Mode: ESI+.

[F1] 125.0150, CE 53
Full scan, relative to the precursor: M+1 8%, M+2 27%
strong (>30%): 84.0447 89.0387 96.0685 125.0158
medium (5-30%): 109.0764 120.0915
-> Ion formula C7H6Cl+; adduct and structure open. Possibly formed in the source. RT 17.3 min.

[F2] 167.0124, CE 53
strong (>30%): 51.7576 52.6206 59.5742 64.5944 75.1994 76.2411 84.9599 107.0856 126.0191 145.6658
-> Likely inorganic or metal-containing ion. A better scan would help confirm this. Confidence 0.78. RT 17.3 min.

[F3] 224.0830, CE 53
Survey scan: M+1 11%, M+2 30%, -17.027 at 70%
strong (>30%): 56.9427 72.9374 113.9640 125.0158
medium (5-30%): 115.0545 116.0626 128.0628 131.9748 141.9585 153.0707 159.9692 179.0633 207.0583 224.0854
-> Ion formula C12H15ClNO+; adduct and structure open. Much of the strong signal is not assigned to this ion. RT 17.4 min.

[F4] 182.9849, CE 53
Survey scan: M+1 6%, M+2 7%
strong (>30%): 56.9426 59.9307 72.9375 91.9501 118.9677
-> Likely inorganic or metal-containing ion. Confidence 0.80. RT 17.4 min.

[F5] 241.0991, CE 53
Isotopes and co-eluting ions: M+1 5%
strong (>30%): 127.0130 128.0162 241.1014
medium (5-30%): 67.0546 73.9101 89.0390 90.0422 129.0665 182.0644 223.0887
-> Mass differences fit H2O to 223.0887. No formula scored well. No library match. RT 17.4 min.

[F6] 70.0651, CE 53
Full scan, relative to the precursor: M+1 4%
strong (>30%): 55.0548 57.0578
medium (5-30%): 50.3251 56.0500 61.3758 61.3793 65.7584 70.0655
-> Best ion formula, uncertain: C4H8N+. RT 17.4 min.

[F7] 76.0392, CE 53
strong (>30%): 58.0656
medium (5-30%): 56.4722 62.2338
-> Best ion formula, uncertain: C2H6NO2+. A better scan would help confirm this. Much of the strong signal is not assigned to this ion. RT 17.4 min.

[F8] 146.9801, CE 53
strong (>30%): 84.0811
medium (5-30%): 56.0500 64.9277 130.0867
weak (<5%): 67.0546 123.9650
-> No formula scored well. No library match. The spectrum may be mixed. RT 17.4 min.

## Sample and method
Organism: Rattus norvegicus
Acquired on: Thermo Q Exactive Orbitrap
Health: control (group housed)
Treatment: fluoxetine
Dose: 15 mg/kg/day
Time: 3 weeks treatment
Material: serum
Run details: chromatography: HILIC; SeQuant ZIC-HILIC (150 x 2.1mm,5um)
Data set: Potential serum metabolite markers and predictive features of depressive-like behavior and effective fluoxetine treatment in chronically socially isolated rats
